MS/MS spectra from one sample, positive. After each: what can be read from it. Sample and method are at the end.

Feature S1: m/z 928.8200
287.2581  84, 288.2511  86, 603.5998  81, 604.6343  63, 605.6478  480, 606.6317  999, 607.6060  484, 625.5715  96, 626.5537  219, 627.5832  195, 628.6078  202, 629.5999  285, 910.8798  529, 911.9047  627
Best ion formula, uncertain: C59H108NO6+. What was isolated is the M+2 isotope of that ion. Elutes at 28.2 min.

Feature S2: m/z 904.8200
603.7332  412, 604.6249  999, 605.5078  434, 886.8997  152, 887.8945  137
Best ion formula, uncertain: C57H108NO6+. What was isolated is the M+2 isotope of that ion. Elutes at 28.2 min.

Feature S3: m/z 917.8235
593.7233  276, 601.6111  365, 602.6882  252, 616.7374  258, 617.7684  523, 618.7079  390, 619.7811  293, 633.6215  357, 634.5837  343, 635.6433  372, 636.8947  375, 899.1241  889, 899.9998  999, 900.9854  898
Best ion formula, uncertain: C57H109N2O6+. This scan alone may not settle the call. Elutes at 28.2 min.

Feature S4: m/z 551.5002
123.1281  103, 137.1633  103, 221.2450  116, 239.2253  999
The ion is C35H67O4+. This scan alone may not settle the call. Elutes at 28.2 min.

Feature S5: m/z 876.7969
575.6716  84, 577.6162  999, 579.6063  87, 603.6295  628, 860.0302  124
Best ion formula, uncertain: C55H106NO6+. This scan alone may not settle the call. Elutes at 28.3 min.

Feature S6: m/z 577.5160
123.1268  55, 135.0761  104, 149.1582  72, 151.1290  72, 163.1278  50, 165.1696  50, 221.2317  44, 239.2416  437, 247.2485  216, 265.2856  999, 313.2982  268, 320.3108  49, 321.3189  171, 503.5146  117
The ion is C37H69O4+. This scan alone may not settle the call. Elutes at 28.3 min.

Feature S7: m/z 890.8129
577.6161  50, 591.6438  999 = C41H83O+, 603.6391  516, 617.6546  63, 873.9521  122
Ion C56H108NO6+, likely [M+NH4]+ of C56H104O6; structure open. This scan alone may not settle the call. Confidence 0.93. Elutes at 28.4 min.

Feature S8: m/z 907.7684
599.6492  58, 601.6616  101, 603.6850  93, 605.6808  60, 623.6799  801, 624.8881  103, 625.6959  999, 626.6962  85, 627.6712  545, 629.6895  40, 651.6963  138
The ion is C57H104NaO6+. This scan alone may not settle the call. Elutes at 28.4 min.

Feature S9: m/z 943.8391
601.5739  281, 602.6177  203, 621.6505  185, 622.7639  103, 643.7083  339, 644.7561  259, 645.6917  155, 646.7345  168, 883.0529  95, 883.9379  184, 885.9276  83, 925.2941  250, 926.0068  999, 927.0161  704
Best ion formula, uncertain: C59H111N2O6+. This ion alone may not settle the call. Elutes at 28.4 min.

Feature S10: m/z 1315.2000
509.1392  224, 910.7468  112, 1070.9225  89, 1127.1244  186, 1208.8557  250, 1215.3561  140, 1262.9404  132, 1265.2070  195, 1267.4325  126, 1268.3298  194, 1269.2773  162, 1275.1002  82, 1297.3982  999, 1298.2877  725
Best ion formula, uncertain: C90H156NO4+. This ion alone may not settle the call. Elutes at 28.6 min.

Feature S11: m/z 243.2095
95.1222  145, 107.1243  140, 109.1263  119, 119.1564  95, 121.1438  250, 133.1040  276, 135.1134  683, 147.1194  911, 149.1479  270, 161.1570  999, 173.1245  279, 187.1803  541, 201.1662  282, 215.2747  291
The ion is C18H27+. This scan alone may not settle the call. Some main peaks are unassigned, so the spectrum may be mixed. Elutes at 28.6 min.

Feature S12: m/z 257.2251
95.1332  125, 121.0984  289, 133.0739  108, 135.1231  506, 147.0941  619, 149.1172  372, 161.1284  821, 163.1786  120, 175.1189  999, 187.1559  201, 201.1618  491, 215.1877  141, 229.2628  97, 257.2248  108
The ion is C19H29+. This scan alone may not settle the call. Some main peaks are unassigned, so the spectrum may be mixed. Elutes at 28.6 min.

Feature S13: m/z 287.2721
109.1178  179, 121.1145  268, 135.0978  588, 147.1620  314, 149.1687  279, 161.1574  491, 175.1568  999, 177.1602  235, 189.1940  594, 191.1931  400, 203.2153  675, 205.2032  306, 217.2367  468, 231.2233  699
The ion is C21H35+. This scan alone may not settle the call. Some main peaks are unassigned, so the spectrum may be mixed. Elutes at 28.6 min.

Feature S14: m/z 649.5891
95.0851  105 = C7H11+, 109.1008  89 = C8H13+, 135.1166  64 = C10H15+, 149.1322  65 = C11H17+, 319.2623  111 = C21H35O2+, 321.2780  81 = C21H37O2+, 333.2780  111 = C22H37O2+, 341.3196  60 = C25H41+, 347.2935  74 = C23H39O2+, 361.3095  150 = C24H41O2+, 373.3093  142 = C25H41O2+, 387.3253  77 = C26H43O2+, 441.3719  84 = C30H49O2+, 649.5906  999 = C45H77O2+ (precursor)
Best ion formula, uncertain: C45H77O2+. Confidence 0.77. Elutes at 28.6 min.

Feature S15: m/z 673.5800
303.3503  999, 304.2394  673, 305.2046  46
Best ion formula, uncertain: C45H76NaO2+. What was isolated is the M+2 isotope of that ion. Elutes at 28.7 min.

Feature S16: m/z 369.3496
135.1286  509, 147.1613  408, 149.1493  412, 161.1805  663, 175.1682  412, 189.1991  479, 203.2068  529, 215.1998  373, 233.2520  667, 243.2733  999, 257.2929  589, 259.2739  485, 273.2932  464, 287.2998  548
Best ion formula, uncertain: C27H45+. This scan alone may not settle the call. Some main peaks are unassigned, so the spectrum may be mixed. Elutes at 28.7 min.

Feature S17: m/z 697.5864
161.1322  41 = C12H17+, 329.2444  999 = C20H34NaO2+, 330.2477  137, 369.3507  107 = C27H45+, 697.5876  866 = C47H78NaO2+ (precursor)
Ion C47H78NaO2+, likely [M+Na]+ of C47H78O2; structure open. Confidence 0.95. Elutes at 28.7 min.

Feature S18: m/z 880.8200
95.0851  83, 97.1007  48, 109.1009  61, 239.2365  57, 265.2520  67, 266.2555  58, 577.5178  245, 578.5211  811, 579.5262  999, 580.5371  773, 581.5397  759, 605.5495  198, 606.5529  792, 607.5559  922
The ion is C55H108NO6+. What was isolated is the M+2 isotope of that ion. Elutes at 28.8 min.

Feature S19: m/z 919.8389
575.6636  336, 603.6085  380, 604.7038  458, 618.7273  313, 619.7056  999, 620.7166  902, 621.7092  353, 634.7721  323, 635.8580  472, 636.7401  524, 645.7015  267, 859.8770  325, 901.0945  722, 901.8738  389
Best ion formula, uncertain: C57H111N2O6+. This ion alone may not settle the call. Elutes at 28.8 min.

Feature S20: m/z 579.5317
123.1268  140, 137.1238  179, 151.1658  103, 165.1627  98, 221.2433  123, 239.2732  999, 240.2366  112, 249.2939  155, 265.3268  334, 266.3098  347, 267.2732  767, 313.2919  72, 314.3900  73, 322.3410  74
The ion is C37H71O4+. This scan alone may not settle the call. Elutes at 28.8 min.

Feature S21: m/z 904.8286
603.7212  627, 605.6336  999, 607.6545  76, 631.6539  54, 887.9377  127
Best ion formula, uncertain: C57H110NO6+. Elutes at 28.9 min.

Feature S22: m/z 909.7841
603.6037  67, 605.6227  98 = C41H81O2+, 625.6205  793, 626.5916  69, 627.5887  999 = C39H79O5+, 628.5876  81, 629.5959  77, 653.6812  69 = C43H89O3+
Ion C57H106NaO6+, likely [M+Na]+ of C57H106O6; structure open. Likely class: Glycerolipids. This scan alone may not settle the call. Confidence 0.89. Elutes at 28.9 min.

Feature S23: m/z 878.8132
577.6628  986 = C41H85+, 579.6230  999, 605.6436  942, 861.9375  114
Best ion formula, uncertain: C55H108NO6+. Confidence 0.61. Elutes at 28.9 min.

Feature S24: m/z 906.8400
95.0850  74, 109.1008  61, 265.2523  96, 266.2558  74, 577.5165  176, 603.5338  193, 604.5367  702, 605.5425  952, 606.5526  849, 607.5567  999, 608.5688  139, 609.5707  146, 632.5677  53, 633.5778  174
Best ion formula, uncertain: C57H110NO6+. What was isolated is the M+2 isotope of that ion. Elutes at 28.9 min.

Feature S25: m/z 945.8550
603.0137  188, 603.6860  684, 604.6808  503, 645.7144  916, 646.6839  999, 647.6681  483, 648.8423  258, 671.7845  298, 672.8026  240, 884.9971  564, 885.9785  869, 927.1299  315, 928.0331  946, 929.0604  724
Best ion formula, uncertain: C59H113N2O6+. This ion alone may not settle the call. Elutes at 28.9 min.

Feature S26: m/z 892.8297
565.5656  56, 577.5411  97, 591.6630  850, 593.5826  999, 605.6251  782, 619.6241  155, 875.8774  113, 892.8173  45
Best ion formula, uncertain: C56H110NO6+. Elutes at 29.0 min.

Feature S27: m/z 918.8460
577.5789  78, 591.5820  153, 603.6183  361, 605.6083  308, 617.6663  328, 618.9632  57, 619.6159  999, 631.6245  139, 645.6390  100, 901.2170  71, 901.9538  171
Best ion formula, uncertain: C58H112NO6+. Elutes at 29.2 min.

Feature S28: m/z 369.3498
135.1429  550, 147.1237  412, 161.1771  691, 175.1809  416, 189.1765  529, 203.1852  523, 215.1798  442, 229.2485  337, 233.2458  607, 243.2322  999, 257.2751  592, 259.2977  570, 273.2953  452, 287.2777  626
Best ion formula, uncertain: C27H45+. This scan alone may not settle the call. Some main peaks are unassigned, so the spectrum may be mixed. Elutes at 29.3 min.

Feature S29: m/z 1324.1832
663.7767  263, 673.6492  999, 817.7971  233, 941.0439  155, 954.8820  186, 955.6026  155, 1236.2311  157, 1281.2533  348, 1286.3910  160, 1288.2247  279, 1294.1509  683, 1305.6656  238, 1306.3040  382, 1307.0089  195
Best ion formula, uncertain: C90H156NaO4+. This ion alone may not settle the call. Elutes at 29.3 min.

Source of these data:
Mass spectrometer: LTQ Velos ETD
Study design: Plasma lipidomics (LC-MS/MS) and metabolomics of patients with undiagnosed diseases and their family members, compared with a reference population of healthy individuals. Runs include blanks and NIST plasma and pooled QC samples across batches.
Method: LC-MS/MS lipidomics, positive mode
Run type: pooled QC
Data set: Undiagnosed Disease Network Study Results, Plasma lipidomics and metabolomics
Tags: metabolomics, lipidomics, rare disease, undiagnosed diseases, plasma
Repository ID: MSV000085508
